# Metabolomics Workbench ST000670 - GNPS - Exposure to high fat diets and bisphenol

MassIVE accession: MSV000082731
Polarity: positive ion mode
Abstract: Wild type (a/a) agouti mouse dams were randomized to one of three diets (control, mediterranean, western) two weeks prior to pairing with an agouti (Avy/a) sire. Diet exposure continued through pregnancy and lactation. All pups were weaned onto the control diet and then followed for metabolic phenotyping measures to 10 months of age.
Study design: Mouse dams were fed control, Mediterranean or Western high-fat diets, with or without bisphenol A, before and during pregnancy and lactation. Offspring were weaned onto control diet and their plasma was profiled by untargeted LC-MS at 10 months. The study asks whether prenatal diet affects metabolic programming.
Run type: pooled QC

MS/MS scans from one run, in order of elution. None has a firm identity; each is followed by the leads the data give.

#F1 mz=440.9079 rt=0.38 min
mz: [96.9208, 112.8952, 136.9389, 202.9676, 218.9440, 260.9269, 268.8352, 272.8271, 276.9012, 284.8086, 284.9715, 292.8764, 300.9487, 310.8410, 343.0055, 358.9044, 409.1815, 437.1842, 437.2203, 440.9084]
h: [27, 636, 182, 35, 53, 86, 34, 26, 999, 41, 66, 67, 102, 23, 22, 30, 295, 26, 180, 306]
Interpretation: Likely inorganic or metal-containing ion.

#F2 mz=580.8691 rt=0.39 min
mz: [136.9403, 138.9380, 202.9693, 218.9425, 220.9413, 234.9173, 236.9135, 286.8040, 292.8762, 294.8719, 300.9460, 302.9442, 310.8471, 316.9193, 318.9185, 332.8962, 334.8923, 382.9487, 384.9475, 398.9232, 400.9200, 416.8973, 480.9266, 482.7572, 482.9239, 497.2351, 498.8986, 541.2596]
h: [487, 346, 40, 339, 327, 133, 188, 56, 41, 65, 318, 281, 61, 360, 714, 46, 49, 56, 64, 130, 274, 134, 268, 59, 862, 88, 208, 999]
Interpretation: Likely inorganic or metal-containing ion.

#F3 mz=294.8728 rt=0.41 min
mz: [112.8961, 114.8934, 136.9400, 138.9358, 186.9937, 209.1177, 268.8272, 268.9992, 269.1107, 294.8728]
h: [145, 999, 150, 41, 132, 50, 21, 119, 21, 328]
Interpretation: Likely inorganic or metal-containing ion.

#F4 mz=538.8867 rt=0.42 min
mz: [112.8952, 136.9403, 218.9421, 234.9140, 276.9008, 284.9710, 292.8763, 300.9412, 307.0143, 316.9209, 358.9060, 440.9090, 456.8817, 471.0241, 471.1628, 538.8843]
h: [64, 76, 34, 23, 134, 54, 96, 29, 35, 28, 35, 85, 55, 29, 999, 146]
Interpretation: Likely inorganic or metal-containing ion.

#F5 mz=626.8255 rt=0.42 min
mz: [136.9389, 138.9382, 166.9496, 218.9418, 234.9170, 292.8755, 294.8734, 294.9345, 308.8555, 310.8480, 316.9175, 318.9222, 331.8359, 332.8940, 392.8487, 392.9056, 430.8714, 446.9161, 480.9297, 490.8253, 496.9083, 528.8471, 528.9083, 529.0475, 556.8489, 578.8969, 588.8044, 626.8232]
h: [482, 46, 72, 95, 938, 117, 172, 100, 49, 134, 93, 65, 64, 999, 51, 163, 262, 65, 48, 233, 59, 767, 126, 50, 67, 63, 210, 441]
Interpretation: Likely inorganic or metal-containing ion.

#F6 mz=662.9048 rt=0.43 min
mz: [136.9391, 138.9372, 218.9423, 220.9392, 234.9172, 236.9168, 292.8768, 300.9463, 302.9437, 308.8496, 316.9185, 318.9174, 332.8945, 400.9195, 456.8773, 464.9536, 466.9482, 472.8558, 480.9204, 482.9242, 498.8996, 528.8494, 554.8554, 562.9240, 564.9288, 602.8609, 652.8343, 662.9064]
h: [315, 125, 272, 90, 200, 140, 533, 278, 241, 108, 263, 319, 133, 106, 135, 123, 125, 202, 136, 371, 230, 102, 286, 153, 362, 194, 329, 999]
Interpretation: Likely inorganic or metal-containing ion.

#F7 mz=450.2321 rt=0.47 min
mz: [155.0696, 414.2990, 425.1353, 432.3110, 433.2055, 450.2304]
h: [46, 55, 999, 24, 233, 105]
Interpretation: Precursor loses NH3 to 433.2055. The ion is C20H36NO10+. This scan alone may not settle the call. Much of the strong signal is not assigned to this ion.

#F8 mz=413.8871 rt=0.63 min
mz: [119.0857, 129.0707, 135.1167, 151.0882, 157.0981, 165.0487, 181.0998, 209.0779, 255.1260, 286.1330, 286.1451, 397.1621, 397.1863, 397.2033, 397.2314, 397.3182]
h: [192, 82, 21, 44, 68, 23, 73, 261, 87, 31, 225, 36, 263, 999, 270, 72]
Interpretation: Small ions: 129.0707 C10H9+, 119.0857 C9H11+.

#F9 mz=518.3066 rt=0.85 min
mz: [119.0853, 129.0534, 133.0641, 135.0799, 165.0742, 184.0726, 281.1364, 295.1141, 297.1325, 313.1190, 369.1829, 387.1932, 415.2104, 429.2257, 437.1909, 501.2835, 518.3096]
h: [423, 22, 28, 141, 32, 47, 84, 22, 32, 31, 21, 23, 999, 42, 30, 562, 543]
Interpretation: Formula candidates: C24H44N3O9+ 0.63. Under C24H44N3O9+: fragments: 501.2835 C24H41N2O9+, 184.0726 C7H10N3O3+, 135.0799 C9H11O+, 119.0853 C9H11+.

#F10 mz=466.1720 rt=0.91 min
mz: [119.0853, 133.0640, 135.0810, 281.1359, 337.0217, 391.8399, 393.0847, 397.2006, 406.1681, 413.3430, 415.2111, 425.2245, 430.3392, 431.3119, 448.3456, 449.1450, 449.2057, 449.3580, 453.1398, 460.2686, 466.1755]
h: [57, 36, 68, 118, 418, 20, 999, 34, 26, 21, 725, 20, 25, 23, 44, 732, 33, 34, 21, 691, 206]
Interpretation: Precursor loses NH3 to 449.1450. Small ions: 135.0810 C9H11O+, 119.0853 C9H11+.

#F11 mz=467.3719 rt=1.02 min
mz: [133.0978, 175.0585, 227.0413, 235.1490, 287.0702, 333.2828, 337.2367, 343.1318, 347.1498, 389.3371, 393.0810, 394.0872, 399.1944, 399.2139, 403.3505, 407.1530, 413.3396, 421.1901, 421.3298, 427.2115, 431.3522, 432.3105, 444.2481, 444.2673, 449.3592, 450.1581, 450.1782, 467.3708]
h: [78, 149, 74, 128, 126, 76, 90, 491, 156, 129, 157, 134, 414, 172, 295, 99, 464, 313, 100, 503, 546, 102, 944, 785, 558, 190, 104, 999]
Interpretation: Precursor loses 2 H2O to 431.3522, C2H6O to 421.3298, 3 H2O to 413.3396.

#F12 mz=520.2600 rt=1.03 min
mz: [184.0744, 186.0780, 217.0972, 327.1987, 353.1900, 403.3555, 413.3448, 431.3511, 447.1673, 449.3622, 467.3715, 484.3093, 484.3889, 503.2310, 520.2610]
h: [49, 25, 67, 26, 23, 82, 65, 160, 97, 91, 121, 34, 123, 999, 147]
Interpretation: Not annotated.

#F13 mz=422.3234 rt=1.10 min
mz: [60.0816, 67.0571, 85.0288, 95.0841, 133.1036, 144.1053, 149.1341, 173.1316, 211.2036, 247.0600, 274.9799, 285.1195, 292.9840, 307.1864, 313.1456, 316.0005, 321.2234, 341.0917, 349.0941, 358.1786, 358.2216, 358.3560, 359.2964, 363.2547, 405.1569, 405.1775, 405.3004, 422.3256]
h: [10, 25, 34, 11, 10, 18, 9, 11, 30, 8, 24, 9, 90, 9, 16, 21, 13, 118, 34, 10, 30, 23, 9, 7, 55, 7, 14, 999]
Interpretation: Small ions: 173.1316 C13H17+, 85.0288 C4H5O2+, 60.0816 C3H10N+. Often a marker: 85.0288 (the acylcarnitine marker); isomers are possible.

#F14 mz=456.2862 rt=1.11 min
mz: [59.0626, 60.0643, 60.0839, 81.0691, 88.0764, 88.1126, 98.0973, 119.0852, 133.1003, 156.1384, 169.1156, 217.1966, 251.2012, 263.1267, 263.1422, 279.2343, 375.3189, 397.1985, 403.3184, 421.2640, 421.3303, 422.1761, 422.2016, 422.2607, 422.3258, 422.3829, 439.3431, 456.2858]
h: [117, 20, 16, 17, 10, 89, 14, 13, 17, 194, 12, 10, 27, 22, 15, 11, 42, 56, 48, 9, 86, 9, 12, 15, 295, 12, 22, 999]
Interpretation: Small ions: 156.1384 C9H18NO+, 133.1003 C10H13+, 88.1126 C5H14N+, 81.0691 C6H9+.

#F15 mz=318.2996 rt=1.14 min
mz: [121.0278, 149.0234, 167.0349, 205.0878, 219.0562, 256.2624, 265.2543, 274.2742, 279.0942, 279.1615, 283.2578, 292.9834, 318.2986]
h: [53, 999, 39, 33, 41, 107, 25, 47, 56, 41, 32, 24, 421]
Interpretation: Fragment formulas: 274.2742 C16H36NO2+, 256.2624 C16H34NO+. C18H40NO3+; most likely C18H40NO3 as [M]+. No structure assigned.
